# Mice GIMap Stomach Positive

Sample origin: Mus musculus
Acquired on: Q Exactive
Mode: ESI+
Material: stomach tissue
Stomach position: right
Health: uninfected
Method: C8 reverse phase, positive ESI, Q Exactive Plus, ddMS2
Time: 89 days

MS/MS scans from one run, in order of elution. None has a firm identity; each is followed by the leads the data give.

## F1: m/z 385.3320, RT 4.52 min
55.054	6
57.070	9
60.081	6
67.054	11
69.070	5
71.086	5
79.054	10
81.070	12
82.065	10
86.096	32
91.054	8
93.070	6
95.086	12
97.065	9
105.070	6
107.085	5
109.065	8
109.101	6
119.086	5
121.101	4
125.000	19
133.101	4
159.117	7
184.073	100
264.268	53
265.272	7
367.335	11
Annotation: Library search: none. No confident formula. By mass alone: 159.117 C12H15+, 109.101 C8H13+, 109.065 C7H9O+, 105.070 C8H9+, 97.065 C6H9O+, 95.086 C7H11+, 93.070 C7H9+, 91.054 C7H7+, 86.096 C5H12N+, 82.065 C5H8N+, 81.070 C6H9+, 79.054 C6H7+, 71.086 C5H11+, 69.070 C5H9+, 67.054 C5H7+, 60.081 C3H10N+, 57.070 C4H9+, 55.054 C4H7+.

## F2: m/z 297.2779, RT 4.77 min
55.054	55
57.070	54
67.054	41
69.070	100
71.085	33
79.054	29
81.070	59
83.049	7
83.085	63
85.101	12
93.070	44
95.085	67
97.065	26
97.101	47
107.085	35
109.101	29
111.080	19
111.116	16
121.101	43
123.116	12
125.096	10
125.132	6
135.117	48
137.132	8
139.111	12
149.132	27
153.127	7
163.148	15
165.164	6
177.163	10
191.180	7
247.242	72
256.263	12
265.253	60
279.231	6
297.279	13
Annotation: A weak lead: FA 18:1 methyl ester, C19H36O2, [M+H]+.
Assigned peaks: 297.279: C19H37O2+ precursor | 265.253: C18H33O+ loss of CH4O | 247.242: C18H31+ loss of CH6O2 | 165.164: C12H21+ loss of C7H16O2 | 163.148: C12H19+ loss of C7H18O2 | 153.127: C10H17O+ loss of C9H20O | 149.132: C11H17+ loss of C8H20O2 | 139.111: C9H15O+ loss of C10H22O | 137.132: C10H17+ loss of C9H20O2 | 135.117: C10H15+ loss of C9H22O2 | 125.132: C9H17+ loss of C10H20O2 | 125.096: C8H13O+ loss of C11H24O | 123.116: C9H15+ loss of C10H22O2 | 121.101: C9H13+ loss of C10H24O2 | 111.116: C8H15+ loss of C11H22O2 | 111.080: C7H11O+ loss of C12H26O | 109.101: C8H13+ loss of C11H24O2 | 107.085: C8H11+ loss of C11H26O2 | 97.101: C7H13+ | 97.065: C6H9O+ | 95.085: C7H11+ | 93.070: C7H9+ | 85.101: C6H13+ | 83.085: C6H11+ | 83.049: C5H7O+ | 81.070: C6H9+ | 79.054: C6H7+ | 71.085: C5H11+ | 69.070: C5H9+ | 67.054: C5H7+ | 57.070: C4H9+ | 55.054: C4H7+

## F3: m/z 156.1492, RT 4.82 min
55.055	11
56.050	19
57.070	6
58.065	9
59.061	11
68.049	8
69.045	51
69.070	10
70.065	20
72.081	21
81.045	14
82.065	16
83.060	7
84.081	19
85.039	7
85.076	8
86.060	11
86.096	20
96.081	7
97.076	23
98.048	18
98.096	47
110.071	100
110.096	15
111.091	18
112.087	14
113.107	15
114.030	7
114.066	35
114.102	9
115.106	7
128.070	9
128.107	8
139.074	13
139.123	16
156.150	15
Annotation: Ion C8H18N3+, likely [M+H]+ of C8H17N3; structure open.
Assigned peaks: 156.150: C8H18N3+ precursor | 139.123: C8H15N2+ loss of NH3 | 114.102: C5H12N3+ loss of C3H6 | 113.107: C6H13N2+ loss of C2H5N | 112.087: C5H10N3+ loss of C3H8 | 111.091: C6H11N2+ loss of C2H7N | 110.096: C7H12N+ loss of CH6N2 | 98.096: C6H12N+ loss of C2H6N2 | 97.076: C5H9N2+ loss of C3H9N | 96.081: C6H10N+ loss of C2H8N2 | 86.096: C5H12N+ loss of C3H6N2 | 85.076: C4H9N2+ loss of C4H9N | 84.081: C5H10N+ loss of C3H8N2 | 83.060: C4H7N2+ loss of C4H11N | 82.065: C5H8N+ loss of C3H10N2 | 81.045: C4H5N2+ loss of C4H13N | 72.081: C4H10N+ loss of C4H8N2 | 70.065: C4H8N+ loss of C4H10N2 | 69.070: C5H9+ loss of C3H9N3 | 69.045: C3H5N2+ loss of C5H13N | 68.049: C4H6N+ loss of C4H12N2 | 59.061: C2H7N2+ loss of C6H11N | 58.065: C3H8N+ loss of C5H10N2 | 57.070: C4H9+ loss of C4H9N3 | 56.050: C3H6N+ loss of C5H12N2 | 55.055: C4H7+ loss of C4H11N3

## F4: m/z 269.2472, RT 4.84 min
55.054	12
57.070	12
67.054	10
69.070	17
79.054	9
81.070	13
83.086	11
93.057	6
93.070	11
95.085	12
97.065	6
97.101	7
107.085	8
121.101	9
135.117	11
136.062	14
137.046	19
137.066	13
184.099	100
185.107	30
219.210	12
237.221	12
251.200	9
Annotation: Ion formula C17H33O2+; adduct and structure open. Much of the strong signal is not assigned to this ion.

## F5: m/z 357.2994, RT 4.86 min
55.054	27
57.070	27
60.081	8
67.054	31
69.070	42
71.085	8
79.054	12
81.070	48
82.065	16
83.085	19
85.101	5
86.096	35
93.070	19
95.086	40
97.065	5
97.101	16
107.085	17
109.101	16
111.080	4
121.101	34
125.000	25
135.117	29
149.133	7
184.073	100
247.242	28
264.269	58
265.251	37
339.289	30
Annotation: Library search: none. No confident formula. Mass differences fit H2O to 339.289. By mass alone: 149.133 C11H17+, 135.117 C10H15+, 121.101 C9H13+, 109.101 C8H13+, 107.085 C8H11+, 97.101 C7H13+, 95.086 C7H11+, 93.070 C7H9+, 86.096 C5H12N+, 85.101 C6H13+, 83.085 C6H11+, 82.065 C5H8N+, 81.070 C6H9+, 79.054 C6H7+, 71.085 C5H11+, 69.070 C5H9+, 67.054 C5H7+, 60.081 C3H10N+, 57.070 C4H9+, 55.054 C4H7+.

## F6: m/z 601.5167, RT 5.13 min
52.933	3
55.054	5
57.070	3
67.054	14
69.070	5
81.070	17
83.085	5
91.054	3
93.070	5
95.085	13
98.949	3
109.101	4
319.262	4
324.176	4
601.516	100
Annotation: Ion C39H69O4+, likely [M+H-H2O]+ of C39H70O5; structure open.
Assigned peaks: 601.516: C39H69O4+ precursor | 319.262: C21H35O2+ | 109.101: C8H13+ | 95.085: C7H11+ | 93.070: C7H9+ | 91.054: C7H7+ | 83.085: C6H11+ | 81.070: C6H9+ | 69.070: C5H9+ | 67.054: C5H7+ | 57.070: C4H9+ | 55.054: C4H7+

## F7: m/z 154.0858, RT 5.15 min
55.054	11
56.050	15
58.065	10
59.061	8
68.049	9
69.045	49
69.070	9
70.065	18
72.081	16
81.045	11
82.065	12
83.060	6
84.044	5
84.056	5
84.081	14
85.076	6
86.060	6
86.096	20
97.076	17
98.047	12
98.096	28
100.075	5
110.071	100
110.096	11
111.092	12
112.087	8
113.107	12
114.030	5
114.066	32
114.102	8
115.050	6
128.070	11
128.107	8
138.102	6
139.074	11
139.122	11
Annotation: Tentative composition C8H12NO2+.

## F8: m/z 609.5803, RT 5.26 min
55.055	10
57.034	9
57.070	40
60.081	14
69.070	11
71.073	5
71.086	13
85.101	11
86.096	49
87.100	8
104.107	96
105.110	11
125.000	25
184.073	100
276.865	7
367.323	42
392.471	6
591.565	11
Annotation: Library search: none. No confident formula. By mass alone: 104.107 C5H14NO+, 86.096 C5H12N+, 85.101 C6H13+, 71.086 C5H11+, 69.070 C5H9+, 60.081 C3H10N+, 57.070 C4H9+, 57.034 C3H5O+, 55.055 C4H7+.
